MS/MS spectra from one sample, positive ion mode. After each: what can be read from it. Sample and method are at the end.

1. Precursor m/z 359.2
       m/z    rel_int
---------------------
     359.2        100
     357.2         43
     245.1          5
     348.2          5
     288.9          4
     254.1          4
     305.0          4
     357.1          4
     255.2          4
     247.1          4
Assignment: Ion formula probably C20H32NaO4+. Observed at 360 s.

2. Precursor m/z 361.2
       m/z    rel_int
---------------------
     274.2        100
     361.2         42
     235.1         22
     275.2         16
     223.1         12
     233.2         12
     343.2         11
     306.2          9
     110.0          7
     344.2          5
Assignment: Ion C20H34NaO4+, likely [M+Na]+ of C20H34O4; structure open. Observed at 439 s.

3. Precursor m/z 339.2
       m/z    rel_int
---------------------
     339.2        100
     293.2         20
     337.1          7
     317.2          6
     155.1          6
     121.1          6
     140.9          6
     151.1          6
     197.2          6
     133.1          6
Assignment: Ion formula probably C20H28NaO3+. This ion alone may not settle the call. Observed at 433 s.

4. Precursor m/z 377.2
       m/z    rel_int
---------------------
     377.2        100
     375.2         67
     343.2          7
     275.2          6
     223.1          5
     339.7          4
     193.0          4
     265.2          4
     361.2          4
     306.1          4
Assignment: Ion formula probably C20H34NaO5+. A better scan would help confirm this. Observed at 262 s.

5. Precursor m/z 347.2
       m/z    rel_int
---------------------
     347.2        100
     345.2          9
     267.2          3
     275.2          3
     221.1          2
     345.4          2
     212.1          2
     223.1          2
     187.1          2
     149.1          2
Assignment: Ion formula probably C20H27O5+. A better scan would help confirm this. Observed at 200 s.

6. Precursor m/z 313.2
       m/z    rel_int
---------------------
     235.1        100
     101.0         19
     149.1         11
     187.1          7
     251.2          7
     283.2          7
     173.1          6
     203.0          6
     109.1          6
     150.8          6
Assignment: Ion formula probably C18H26NaO3+. This ion alone may not settle the call. Observed at 251 s.

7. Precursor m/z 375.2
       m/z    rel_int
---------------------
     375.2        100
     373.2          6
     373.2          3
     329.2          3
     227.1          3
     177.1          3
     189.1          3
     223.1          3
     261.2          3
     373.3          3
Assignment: Ion formula probably C20H32NaO5+. A better scan would help confirm this. Observed at 327 s.

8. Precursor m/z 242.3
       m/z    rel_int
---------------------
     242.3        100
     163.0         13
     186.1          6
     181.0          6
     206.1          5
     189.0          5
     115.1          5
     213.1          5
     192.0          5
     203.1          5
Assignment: Ion formula probably C16H36N+. Observed at 324 s.

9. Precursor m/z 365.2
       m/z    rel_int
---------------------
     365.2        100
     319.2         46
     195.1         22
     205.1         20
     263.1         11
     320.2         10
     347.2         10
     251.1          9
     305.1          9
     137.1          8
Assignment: Ion C18H30NaO6+, likely [M+Na]+ of C18H30O6; structure open. A better scan would help confirm this. Observed at 219 s.

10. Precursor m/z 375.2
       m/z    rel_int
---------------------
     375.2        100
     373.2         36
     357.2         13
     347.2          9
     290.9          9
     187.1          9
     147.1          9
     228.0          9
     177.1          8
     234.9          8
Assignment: Ion formula probably C20H32NaO5+. Observed at 246 s.

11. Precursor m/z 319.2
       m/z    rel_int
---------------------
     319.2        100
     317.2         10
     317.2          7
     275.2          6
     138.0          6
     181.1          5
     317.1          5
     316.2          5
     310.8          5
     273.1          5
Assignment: Ion formula probably C20H31O3+. A better scan would help confirm this. Observed at 397 s.

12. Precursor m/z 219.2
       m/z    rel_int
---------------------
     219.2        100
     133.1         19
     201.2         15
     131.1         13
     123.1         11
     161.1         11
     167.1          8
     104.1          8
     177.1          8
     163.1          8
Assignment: Composition C15H23O+; not identified further. Observed at 382 s.

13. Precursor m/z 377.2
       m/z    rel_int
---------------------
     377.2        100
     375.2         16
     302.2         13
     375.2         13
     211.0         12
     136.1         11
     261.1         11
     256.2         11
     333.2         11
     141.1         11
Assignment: Ion formula probably C20H34NaO5+. This ion alone may not settle the call. Observed at 202 s.

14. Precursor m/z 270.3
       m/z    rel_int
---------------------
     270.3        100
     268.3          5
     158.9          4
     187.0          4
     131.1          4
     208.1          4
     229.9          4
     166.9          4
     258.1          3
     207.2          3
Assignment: Ion formula probably C18H40N+. A better scan would help confirm this. Observed at 399 s.

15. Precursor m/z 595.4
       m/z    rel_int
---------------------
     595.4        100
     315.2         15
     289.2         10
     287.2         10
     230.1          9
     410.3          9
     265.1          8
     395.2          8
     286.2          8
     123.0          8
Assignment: [M+Na]+ of C31H56O9; best candidate, uncertain: CCCCCCCCCc1ccc(OCCOCCOCCOCCOCCOCCOCCOCCO)cc1. This ion alone may not settle the call. Observed at 379 s.

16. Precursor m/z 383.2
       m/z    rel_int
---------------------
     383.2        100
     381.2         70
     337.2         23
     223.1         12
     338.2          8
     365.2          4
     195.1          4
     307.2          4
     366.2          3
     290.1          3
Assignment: Ion formula probably C18H32NaO7+. This ion alone may not settle the call. Observed at 181 s.

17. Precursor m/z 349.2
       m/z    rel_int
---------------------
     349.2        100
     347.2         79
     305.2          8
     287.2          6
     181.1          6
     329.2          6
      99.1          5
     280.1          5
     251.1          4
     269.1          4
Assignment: Ion formula probably C18H30NaO5+. A better scan would help confirm this. Observed at 204 s.

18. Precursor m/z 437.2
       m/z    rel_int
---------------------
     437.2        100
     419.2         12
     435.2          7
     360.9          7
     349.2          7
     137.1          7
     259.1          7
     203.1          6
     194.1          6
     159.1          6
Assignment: Ion formula probably C24H30NaO6+. This ion alone may not settle the call. Observed at 229 s.

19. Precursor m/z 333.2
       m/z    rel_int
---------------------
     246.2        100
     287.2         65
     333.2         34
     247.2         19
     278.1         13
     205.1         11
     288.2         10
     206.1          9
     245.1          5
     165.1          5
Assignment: Ion formula probably C18H30NaO4+. Observed at 374 s.
Structure candidates for C18H30O4 [M+Na]+, most likely first: CCC(C)C(=O)CC=CCC1CC1CC(O)C(CC)C(=O)O 6%; ketomycolic acid type-3 (XIII'), CCC(C)C(=O)CC1CC1CC=CCC(O)C(CC)C(=O)O 5%; other 89%

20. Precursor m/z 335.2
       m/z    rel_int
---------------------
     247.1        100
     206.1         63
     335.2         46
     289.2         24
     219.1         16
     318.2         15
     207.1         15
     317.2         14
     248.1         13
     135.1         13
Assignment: Ion formula probably C18H32NaO4+. This ion alone may not settle the call. Observed at 413 s.

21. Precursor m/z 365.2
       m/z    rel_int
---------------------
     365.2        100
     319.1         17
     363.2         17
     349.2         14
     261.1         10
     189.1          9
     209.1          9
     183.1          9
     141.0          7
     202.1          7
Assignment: Ion formula probably C18H30NaO6+. A better scan would help confirm this. Observed at 181 s.

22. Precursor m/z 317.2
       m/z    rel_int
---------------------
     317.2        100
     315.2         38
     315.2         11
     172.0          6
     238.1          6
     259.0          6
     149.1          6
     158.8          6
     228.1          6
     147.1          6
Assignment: Ion formula probably C20H29O3+. A better scan would help confirm this. Observed at 435 s.

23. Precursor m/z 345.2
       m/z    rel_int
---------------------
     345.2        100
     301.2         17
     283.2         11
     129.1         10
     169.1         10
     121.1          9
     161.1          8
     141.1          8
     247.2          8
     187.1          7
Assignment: Ion formula probably C22H33O3+. A better scan would help confirm this. Observed at 471 s.

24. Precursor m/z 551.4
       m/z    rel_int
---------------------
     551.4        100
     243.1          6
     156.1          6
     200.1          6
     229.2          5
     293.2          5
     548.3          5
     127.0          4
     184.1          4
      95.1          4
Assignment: Composition C29H52NaO8+; not identified further. This ion alone may not settle the call. Observed at 382 s.

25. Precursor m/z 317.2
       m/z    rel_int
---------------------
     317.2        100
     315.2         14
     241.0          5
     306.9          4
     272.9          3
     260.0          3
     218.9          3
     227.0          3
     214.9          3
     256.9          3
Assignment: Ion formula probably C20H29O3+. A better scan would help confirm this. Observed at 348 s.

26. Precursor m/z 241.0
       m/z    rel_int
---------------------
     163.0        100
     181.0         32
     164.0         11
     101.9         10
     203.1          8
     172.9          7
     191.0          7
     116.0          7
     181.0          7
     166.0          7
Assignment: Reads as inorganic or metal-containing ion. Observed at 95 s.

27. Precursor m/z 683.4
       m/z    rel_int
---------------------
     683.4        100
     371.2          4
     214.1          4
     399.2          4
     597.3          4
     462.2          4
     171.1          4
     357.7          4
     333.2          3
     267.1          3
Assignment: Ion formula probably C35H64NaO11+. This ion alone may not settle the call. Observed at 379 s.

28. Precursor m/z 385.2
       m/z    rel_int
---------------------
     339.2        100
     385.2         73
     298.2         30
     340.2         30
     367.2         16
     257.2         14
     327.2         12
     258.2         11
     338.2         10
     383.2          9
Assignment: Ion formula probably C22H34NaO4+. A better scan would help confirm this. Observed at 437 s.

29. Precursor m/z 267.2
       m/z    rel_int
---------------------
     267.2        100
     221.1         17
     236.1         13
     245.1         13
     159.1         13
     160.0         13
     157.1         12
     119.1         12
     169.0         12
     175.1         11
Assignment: Ion formula probably C15H23O4+. Observed at 233 s.

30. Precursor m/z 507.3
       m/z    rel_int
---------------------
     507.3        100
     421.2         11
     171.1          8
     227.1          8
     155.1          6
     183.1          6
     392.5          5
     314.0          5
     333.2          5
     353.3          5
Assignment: Ion formula probably C29H47O7+. A better scan would help confirm this. Observed at 385 s.

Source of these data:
Organism or sample type: Cyanobacteria
Acquired on: maXis
Preparation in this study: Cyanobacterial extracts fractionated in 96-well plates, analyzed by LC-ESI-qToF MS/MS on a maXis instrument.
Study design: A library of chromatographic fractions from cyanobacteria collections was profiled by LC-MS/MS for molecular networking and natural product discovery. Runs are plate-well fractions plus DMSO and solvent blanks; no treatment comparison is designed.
Method: LC-ESI-qToF MS/MS, maXis
Title: Cyanobacteria
Accession: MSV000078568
